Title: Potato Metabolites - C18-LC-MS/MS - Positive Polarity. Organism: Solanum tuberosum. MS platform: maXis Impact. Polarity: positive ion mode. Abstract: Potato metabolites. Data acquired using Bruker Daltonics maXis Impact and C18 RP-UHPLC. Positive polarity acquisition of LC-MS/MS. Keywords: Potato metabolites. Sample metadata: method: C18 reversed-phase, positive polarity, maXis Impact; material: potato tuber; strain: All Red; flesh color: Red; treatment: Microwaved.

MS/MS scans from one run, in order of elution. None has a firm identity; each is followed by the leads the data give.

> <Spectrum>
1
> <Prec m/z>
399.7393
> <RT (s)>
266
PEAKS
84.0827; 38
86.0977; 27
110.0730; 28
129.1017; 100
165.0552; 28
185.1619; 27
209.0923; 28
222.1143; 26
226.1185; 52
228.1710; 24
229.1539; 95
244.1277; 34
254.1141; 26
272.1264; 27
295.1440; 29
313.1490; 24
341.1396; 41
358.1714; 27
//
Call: No confident formula. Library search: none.

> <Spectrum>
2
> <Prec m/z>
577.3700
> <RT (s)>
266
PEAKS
86.0975; 3
120.0811; 11
129.1021; 24
157.1337; 8 C8H17N2O+
185.1281; 7 C9H17N2O2+
201.1225; 16
218.1496; 23 C9H20N3O3+
219.1491; 23 C13H19N2O+
220.1527; 4
229.1188; 5
242.1861; 7 C12H24N3O2+
247.1432; 22
271.0599; 100
272.0627; 15
300.1545; 12
301.1560; 3
331.2323; 6 C15H31N4O4+
577.3687; 11 precursor
//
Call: [M+H]+ of C29H48N6O6; a weak lead is CC(C)CC(NC(=O)C(N)CCCCN)C(=O)NC(C(=O)NC(Cc1ccccc1)C(=O)NC(C)C(=O)O)C(C)C or something close to it. A better scan would help confirm this. (p = 0.51)

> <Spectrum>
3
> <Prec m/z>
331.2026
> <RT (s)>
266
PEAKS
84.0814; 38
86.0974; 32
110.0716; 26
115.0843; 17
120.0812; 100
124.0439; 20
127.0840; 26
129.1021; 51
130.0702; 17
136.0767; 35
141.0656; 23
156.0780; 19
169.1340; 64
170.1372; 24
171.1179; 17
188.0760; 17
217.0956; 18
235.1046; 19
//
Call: Low-mass fragments fit 171.1179 C13H15+, 141.0656 C6H9N2O2+, 136.0767 C8H10NO+, 86.0974 C5H12N+, 84.0814 C5H10N+. Often a marker: 136.0767 (tyrosine immonium), 86.0974 (leucine or isoleucine immonium), 84.0814 (lysine or pipecolate immonium); isomers are possible. No confident formula. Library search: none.

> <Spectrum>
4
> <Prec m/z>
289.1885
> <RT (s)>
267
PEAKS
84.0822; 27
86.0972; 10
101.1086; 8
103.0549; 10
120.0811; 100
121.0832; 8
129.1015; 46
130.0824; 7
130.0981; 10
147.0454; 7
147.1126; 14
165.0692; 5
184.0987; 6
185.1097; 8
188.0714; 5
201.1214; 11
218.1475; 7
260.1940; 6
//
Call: Low-mass fragments fit 147.1126 C6H15N2O2+, 86.0972 C5H12N+. No confident formula. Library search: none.

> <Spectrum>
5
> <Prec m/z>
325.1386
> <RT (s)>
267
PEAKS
86.0994; 9
91.0547; 8 C7H7+
115.0872; 18 C5H11N2O+
120.0806; 25
127.1269; 8
129.1008; 12
136.0750; 9 C8H10NO+
145.0735; 8
147.0415; 18
147.0944; 9
149.0604; 9 C9H9O2+
169.1292; 11
173.0710; 27 C10H9N2O+
175.0864; 30 C10H11N2O+
191.0805; 100 C10H11N2O2+
192.0818; 11
222.1240; 7
313.2250; 7
//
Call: Likely formula C15H20N2O6 ([M+H]+, ion C15H21N2O6+). (p = 0.79).
Possible structures for C15H20N2O6 [M+H]+ (probability): Quinoxalinedione + 2Methyl +, Cc1cc2[nH]c(=O)c(=O)n(CC(O)C(O)C(O)CO)c2cc1C 0.30 | Cc1cc2[nH]c(=O)c(=O)n(C(O)C(O)C(O)CCO)c2cc1C (in silico) 0.10 | CCOC(=O)C(Cc1ccc(O)cc1)NC(=O)C(N)CC(=O)O 0.03 | none of these 0.57

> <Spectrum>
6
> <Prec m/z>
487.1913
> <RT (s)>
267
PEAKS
110.0713; 25
129.1028; 10
136.0750; 24 C8H10NO+
143.0818; 11 C6H11N2O2+
156.0767; 33
173.1285; 80 C8H17N2O2+
174.1303; 11
191.0808; 100 C10H11N2O2+
192.0846; 9
200.1019; 18
201.1220; 23
269.1587; 9 C11H25O7+
307.1279; 38 C15H19N2O5+
308.1315; 11
325.1376; 62
326.1420; 10
363.1645; 11 C16H27O9+
434.1996; 10
//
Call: Likely formula C21H30N2O11 ([M+H]+, ion C21H31N2O11+). A better scan would help confirm this. (p = 0.80)

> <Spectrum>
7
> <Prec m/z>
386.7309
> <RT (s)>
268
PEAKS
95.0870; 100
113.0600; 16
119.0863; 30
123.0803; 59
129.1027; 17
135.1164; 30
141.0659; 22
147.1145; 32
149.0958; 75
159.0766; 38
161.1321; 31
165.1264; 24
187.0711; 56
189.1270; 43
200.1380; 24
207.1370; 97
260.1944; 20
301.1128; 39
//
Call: Low-mass fragments fit 161.1321 C12H17+, 141.0659 C6H9N2O2+, 135.1164 C10H15+, 119.0863 C9H11+. No confident formula. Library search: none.

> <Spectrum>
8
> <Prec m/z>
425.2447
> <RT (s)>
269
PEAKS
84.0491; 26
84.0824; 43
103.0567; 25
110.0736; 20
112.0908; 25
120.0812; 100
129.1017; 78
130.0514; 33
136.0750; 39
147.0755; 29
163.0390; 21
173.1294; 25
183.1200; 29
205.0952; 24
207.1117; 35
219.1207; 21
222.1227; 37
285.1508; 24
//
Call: Low-mass fragments fit 147.0755 C5H11N2O3+. No confident formula. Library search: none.

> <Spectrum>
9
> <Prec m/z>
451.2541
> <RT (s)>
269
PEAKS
84.0815; 19 C5H10N+
102.0568; 26
110.0711; 20 C5H8N3+
120.0808; 100
129.0659; 27 C5H9N2O2+
129.1022; 71
130.0519; 29 C8H6N2+•
136.0754; 30 C8H10NO+
147.0742; 25
147.1132; 34 C6H15N2O2+
157.0594; 28
177.0323; 21
185.0537; 39
203.0655; 32 C7H11N2O5+
219.1485; 54 C13H19N2O+
247.1431; 22 C14H19N2O2+
260.1966; 20 C12H26N3O3+
294.1788; 30
//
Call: Likely formula C22H34N4O6 ([M+H]+, ion C22H35N4O6+). A better scan would help confirm this. (p = 0.90).
Possible structures for C22H34N4O6 [M+H]+ (probability): CC(C)C(NC(=O)C(N)Cc1ccccc1)C(=O)NC(C(=O)NC(CO)C(=O)O)C(C)C (in silico) 0.13 | none of these 0.87

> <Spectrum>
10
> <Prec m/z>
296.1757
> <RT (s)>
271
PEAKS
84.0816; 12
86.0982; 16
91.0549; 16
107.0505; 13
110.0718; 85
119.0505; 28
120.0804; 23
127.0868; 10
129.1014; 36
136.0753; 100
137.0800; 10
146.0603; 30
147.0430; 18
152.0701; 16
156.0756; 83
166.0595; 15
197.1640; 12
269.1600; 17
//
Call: Low-mass fragments fit 91.0549 C7H7+, 84.0816 C5H10N+. Often a marker: 91.0549 (benzyl or tropylium); isomers are possible. No confident formula. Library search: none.

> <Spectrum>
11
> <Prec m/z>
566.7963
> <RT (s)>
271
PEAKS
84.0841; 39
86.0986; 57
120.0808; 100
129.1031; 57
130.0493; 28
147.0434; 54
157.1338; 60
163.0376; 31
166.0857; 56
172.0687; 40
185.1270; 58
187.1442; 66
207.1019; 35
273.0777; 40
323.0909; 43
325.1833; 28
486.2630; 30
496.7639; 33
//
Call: No confident formula. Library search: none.

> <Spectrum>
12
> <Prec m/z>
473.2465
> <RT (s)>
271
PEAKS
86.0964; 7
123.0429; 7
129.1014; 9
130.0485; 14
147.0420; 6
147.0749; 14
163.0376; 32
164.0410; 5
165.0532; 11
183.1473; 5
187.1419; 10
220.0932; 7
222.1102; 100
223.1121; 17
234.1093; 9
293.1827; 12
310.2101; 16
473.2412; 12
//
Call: Likely formula C25H33N3O6 ([M+H]+, ion C25H34N3O6+). What was isolated is the M+1 isotope of that ion. (p = 0.85)

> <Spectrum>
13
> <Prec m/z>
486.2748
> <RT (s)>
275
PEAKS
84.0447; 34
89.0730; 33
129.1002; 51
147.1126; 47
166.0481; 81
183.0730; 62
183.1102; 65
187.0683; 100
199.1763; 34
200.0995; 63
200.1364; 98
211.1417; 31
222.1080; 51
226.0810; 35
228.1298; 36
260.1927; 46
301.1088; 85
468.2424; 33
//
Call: Low-mass fragments fit 147.1126 C6H15N2O2+, 84.0447 C4H6NO+. Often a marker: 84.0447 (glutamate or glutamine fragment); isomers are possible. No confident formula. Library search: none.

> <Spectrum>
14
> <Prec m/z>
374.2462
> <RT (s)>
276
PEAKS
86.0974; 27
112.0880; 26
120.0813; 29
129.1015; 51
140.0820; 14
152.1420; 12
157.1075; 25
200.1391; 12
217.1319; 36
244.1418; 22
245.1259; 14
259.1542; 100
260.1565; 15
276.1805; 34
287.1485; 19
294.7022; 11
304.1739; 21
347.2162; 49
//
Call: Low-mass fragments fit 86.0974 C5H12N+. Often a marker: 86.0974 (leucine or isoleucine immonium); isomers are possible. No confident formula. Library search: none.

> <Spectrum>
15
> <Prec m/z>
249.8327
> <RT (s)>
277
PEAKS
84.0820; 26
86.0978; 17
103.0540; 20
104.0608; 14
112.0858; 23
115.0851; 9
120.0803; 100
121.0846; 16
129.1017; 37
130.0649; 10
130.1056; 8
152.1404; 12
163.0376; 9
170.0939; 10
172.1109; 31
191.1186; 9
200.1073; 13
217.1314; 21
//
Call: No confident formula. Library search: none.

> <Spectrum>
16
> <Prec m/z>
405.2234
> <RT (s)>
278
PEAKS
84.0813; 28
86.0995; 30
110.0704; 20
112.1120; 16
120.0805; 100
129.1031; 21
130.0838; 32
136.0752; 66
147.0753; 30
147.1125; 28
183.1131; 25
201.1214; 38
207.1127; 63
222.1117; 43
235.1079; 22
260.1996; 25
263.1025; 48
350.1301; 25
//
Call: Low-mass fragments fit 147.1125 C6H15N2O2+, 112.1120 C7H14N+, 84.0813 C5H10N+. Often a marker: 84.0813 (lysine or pipecolate immonium); isomers are possible. No confident formula. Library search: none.

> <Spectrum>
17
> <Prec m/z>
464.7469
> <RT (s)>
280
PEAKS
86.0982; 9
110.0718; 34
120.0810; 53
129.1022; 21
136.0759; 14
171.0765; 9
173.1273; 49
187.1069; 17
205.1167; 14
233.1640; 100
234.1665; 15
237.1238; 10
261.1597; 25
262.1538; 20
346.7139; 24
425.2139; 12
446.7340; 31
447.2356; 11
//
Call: No confident formula. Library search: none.

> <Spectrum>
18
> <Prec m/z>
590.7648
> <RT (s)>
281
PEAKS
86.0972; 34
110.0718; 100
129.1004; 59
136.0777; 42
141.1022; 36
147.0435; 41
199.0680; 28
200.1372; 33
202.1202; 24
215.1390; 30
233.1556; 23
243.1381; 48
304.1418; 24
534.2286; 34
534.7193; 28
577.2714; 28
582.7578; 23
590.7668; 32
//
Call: Low-mass fragments fit 86.0972 C5H12N+. Often a marker: 86.0972 (leucine or isoleucine immonium); isomers are possible. No confident formula. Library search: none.

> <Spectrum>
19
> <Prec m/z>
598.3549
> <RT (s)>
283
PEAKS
84.0818; 8 C5H10N+
101.1074; 9 C5H13N2+
129.1015; 76
130.1051; 8
169.0965; 8 C8H13N2O2+
186.1230; 100 C8H16N3O2+
197.1271; 16 C8H15N5O+•
239.1435; 6 C17H19O+
271.0551; 7
281.1969; 8
317.2116; 6 C20H29O3+
392.2267; 7
410.2400; 8 C19H32N5O5+
495.3255; 18
505.3124; 18 C25H41N6O5+
523.3236; 32 C25H43N6O6+
524.3306; 12
598.3527; 48 precursor
//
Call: Likely formula C27H47N7O8 ([M+H]+, ion C27H48N7O8+). Class: Polypeptides. (p = 0.88)

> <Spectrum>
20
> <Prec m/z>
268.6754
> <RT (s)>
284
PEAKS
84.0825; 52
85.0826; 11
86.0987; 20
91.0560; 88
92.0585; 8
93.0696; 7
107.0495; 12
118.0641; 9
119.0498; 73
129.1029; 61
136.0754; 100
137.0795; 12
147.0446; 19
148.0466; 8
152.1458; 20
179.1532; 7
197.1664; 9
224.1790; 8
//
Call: No confident formula. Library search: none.

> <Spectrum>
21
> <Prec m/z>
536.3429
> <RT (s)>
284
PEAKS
84.0823; 9
86.0965; 9 C5H12N+
102.0576; 9
110.0718; 17 C5H8N3+
120.0797; 15
129.1021; 100
130.0554; 8
136.0752; 31 C8H10NO+
147.0753; 7
245.1864; 8 C12H25N2O3+
249.1209; 16
249.1579; 30
260.1591; 11 C11H22N3O4+
270.1809; 13 C13H24N3O3+
277.1545; 21 C15H21N2O3+
292.1649; 36 C15H22N3O3+
405.2465; 16
536.3403; 9 precursor
//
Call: Likely formula C27H45N5O6 ([M+H]+, ion C27H46N5O6+). (p = 0.81)

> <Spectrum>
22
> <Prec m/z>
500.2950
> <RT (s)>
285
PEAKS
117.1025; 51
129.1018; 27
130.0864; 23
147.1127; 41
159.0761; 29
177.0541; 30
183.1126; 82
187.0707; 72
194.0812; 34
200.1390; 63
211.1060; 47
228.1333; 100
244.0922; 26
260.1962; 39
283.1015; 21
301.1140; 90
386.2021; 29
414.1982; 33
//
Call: Low-mass fragments fit 159.0761 C6H11N2O3+, 147.1127 C6H15N2O2+, 117.1025 C5H13N2O+. No confident formula. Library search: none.

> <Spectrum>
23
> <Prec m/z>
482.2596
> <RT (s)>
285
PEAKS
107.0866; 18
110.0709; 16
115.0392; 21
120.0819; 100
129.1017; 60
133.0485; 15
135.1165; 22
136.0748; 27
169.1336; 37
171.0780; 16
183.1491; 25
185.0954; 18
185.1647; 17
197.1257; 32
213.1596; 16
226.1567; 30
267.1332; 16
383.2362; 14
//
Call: Low-mass fragments fit 135.1165 C10H15+, 115.0392 C5H7O3+, 110.0709 C5H8N3+, 107.0866 C8H11+. Often a marker: 110.0709 (histidine immonium); isomers are possible. No confident formula. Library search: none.

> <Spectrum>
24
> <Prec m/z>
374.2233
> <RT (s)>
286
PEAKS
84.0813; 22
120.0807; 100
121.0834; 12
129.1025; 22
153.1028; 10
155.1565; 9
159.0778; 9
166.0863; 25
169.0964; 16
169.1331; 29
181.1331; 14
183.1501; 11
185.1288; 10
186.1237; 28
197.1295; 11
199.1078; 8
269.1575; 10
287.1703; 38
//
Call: Low-mass fragments fit 84.0813 C5H10N+. Often a marker: 84.0813 (lysine or pipecolate immonium); isomers are possible. No confident formula. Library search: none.

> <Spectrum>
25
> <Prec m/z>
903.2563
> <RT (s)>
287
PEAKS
147.0434; 1
271.0602; 100 C15H11O5+
272.0626; 18
273.0652; 3
283.0596; 4 C16H11O5+
284.0643; 1
287.0532; 1
293.1017; 2
301.0689; 5 C16H13O6+
433.1118; 18 C21H21O10+
434.1143; 4
435.1163; 1
737.2117; 2
738.2094; 1
741.2024; 15 C36H37O17+
742.2035; 8
743.2116; 2
903.2560; 10 precursor
//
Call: Likely formula C42H47O22 ([M]+, ion C42H47O22+). Class: Flavonoids. (p = 0.92).
Possible structures (probability): O=C(C=Cc1ccc(O)cc1)OCC1OC(Oc2cc3c(OC4OC(CO)C(O)C(O)C4O)cc(=O)cc-3oc2-c2ccc(O)cc2)C(OC2OC(CO)C(O)C(O)C2O)C(O)C1O as [M+H]+ 0.05 | O=C(C=Cc1ccc(O)cc1)OCC1OC(OC2C(Oc3cc4c(OC5OC(CO)C(O)C(O)C5O)cc(O)cc4[o+]c3-c3ccc(O)cc3)OC(CO)C(O)C2O)C(O)C(O)C1O as [M]+ 0.05 | none of these 0.90
